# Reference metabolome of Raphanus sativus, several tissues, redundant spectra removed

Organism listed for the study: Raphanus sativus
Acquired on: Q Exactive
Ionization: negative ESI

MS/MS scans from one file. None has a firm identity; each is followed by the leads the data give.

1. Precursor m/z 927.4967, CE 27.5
71.0138	24.10% (C3H3O2-)
83.0503	7.80% (C5H7O-)
89.0245	15.20% (C3H5O3-)
97.0661	7.10% (C6H9O-)
101.0245	18.01% (C4H5O3-)
113.0247	10.30% (C5H5O3-)
123.0819	6.80% (C8H11O-)
125.0246	7.80% (C6H5O3-)
163.0405	8.80% (C9H7O3-)
163.0764	7.30% (C10H11O2-)
181.0872	15.10% (C10H13O3-)
217.1605	7.00% (C15H21O-)
235.0823	11.20% (C9H15O7-)
249.1859	52.39% (C16H25O2-)
279.1603	18.01% (C16H23O4-)
397.1351	100.00% (C15H25O12-)
398.1385	7.90%
415.1457	32.59% (C15H27O13-)
Identity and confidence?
Tentative composition C47H75O18-.

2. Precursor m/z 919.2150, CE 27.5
71.0139	13.90% (C3H3O2-)
115.0038	14.29% (C4H3O4-)
117.0346	3.70%
133.0145	28.00% (C4H5O5-)
134.0375	59.91% (C8H6O2-•)
149.0609	5.50% (C9H9O2-)
178.0274	5.00%
193.0506	100.00% (C10H9O4-)
194.0542	4.50%
223.0610	7.60% (C11H11O5-)
271.0247	10.20%
299.0198	19.20%
301.0355	16.80% (C15H9O7-)
309.0616	7.20% (C14H13O8-)
446.0848	7.30%
447.0932	8.70% (C21H19O11-)
591.1357	19.90% (C27H27O15-)
609.1458	21.59% (C27H29O16-)
Annotation?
C41H43O24-; most likely C41H44O24 as [M-H]-. No structure assigned.

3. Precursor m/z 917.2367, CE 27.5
151.0037	14.00%
161.0245	27.49% (C9H5O3-)
227.0351	12.10% (C13H7O4-)
243.0299	19.30% (C13H7O5-)
255.0297	15.41%
271.0248	85.50%
272.0294	8.40%
285.0406	29.91% (C15H9O6-)
299.0199	26.20%
300.0276	100.00% (C15H8O7-•)
301.0352	73.78% (C15H9O7-)
315.0507	10.90%
433.0776	88.82% (C20H17O11-)
434.0802	8.80%
447.0935	11.00% (C21H19O11-)
469.1351	37.79% (C21H25O12-)
785.1951	21.70% (C37H37O19- (loss of C5H8O4))
917.2361	25.90% (C42H45O23- (precursor))
What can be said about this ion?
C42H45O23-; most likely C42H46O23 as [M-H]-. No structure assigned. Class: Flavonoids.
Ranked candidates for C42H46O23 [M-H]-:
  CC1OC(OCC2OC(Oc3c(-c4ccc(O)c(O)c4)oc4cc(O)cc(O)c4c3=O)C(OC3OC(COC(=O)C=Cc4ccc(O)cc4)C(O)C(O)C3O)C(O)C2O)C(O)C(O)C1O (0.07)
  Sarmenoside III, CC1OC(Oc2cc(O)c3c(=O)c(OC4OC(C)C(O)C(O)C4OC4OC(COC(=O)C=Cc5ccc(O)c(O)c5)C(O)C(O)C4O)c(-c4ccc(O)c(O)c4)oc3c2)C(O)C(O)C1O (0.04)
  none of these (0.89)

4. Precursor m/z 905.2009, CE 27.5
71.0138	11.90% (C3H3O2-)
72.9931	2.20%
115.0038	32.10% (C4H3O4-)
133.0144	100.00% (C4H5O5-)
134.0378	2.90%
135.0453	22.71% (C8H7O2-)
151.0038	2.00%
179.0351	24.00% (C9H7O4-)
271.0249	15.20%
295.0460	5.10% (C13H11O8-)
299.0199	31.91%
300.0253	4.40%
301.0355	14.00% (C15H9O7-)
446.0860	12.20% (C21H18O11-•)
447.0923	4.70%
463.0868	2.10%
609.1462	57.71% (C27H29O16-)
610.1500	8.70%
Best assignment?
Tentative composition C40H41O24-.

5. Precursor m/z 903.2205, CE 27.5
71.0139	13.79% (C3H3O2-)
115.0038	36.69% (C4H3O4-)
133.0144	94.82% (C4H5O5-)
134.0375	81.79% (C8H6O2-•)
149.0610	4.50% (C9H9O2-)
151.0039	3.70%
161.0243	3.50%
193.0507	100.00% (C10H9O4-)
194.0538	5.40%
271.0246	11.90%
299.0200	7.60%
300.0278	11.60% (C15H8O7-•)
301.0353	19.70% (C15H9O7-)
309.0617	15.91% (C14H13O8-)
433.0776	5.40% (C20H17O11-)
593.1514	13.60% (C27H29O15-)
771.1772	5.30%
903.2238	4.50% (C41H43O23- (precursor))
What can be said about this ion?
Tentative composition C41H43O23-.
Ranked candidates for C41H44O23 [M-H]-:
  Calabricoside B, CC1OC(OC2C(Oc3c(-c4ccc(O)c(O)c4)oc4cc(OC5OC(CO)C(O)C(O)C5O)cc(O)c4c3=O)OCC(O)C2O)C(O)C(O)C1OC(=O)C=Cc1ccc(O)c(O)c1 (0.14)
  CC1OC(Oc2cc(O)c3c(=O)c(OC4OCC(O)C(O)C4OC4OC(COC(=O)C=Cc5ccc(O)c(O)c5)C(O)C(O)C4O)c(-c4ccc(O)c(O)c4)oc3c2)C(O)C(O)C1O (0.08)
  Quercetin 3-(2'''-p-coumarylsambubioside)-7-glucoside, O=C(C=Cc1ccc(O)cc1)OC1C(OC2C(Oc3c(-c4ccc(O)c(O)c4)oc4cc(OC5OC(CO)C(O)C(O)C5O)cc(O)c4c3=O)OC(CO)C(O)C2O)OCC(O)C1O (0.03)
  none of these (0.75)

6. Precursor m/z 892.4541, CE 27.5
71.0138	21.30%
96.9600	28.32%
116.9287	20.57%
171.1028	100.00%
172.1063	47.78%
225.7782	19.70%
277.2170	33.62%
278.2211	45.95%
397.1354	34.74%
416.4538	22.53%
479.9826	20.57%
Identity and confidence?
Small ions: 171.1028 C9H15O3-, 71.0138 C3H3O2-. No confident formula. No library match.

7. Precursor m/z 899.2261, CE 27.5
133.0296	17.40% (C8H5O2-)
135.0454	10.60% (C8H7O2-)
161.0246	60.89% (C9H5O3-)
179.0350	12.70% (C9H7O4-)
221.0454	4.40% (C11H9O5-)
227.0350	31.49% (C13H7O4-)
255.0300	44.60%
256.0356	6.30%
281.0671	4.60% (C13H13O7-)
284.0328	39.40% (C15H8O6-•)
285.0405	100.00% (C15H9O6-)
286.0445	6.40%
429.0827	42.60% (C21H17O10-)
430.0864	4.50%
469.1353	96.68% (C21H25O12-)
470.1388	11.20%
755.1830	26.90% (C36H35O18- (loss of C6H8O4))
756.1868	5.70%
What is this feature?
Tentative composition C42H43O22-. Class: Flavonoids.

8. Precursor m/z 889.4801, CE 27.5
61.9882	4.40%
71.0138	17.20% (C3H3O2-)
85.0295	4.70% (C4H5O2-)
87.0087	5.00% (C3H3O3-)
89.0245	12.60% (C3H5O3-)
101.0246	9.50% (C4H5O3-)
113.0246	8.30% (C5H5O3-)
125.0241	6.40% (C6H5O3-)
161.0453	5.10% (C6H9O5-)
171.1028	100.00% (C9H15O3-)
172.1057	4.20%
179.0557	4.20% (C6H11O6-)
235.0820	5.00% (C9H15O7-)
277.2173	62.01% (C18H29O2-)
379.1251	15.80% (C15H23O11-)
397.1351	42.70% (C15H25O12-)
415.1460	8.50% (C15H27O13-)
481.2570	4.60%
What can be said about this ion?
Tentative composition C44H73O18-.
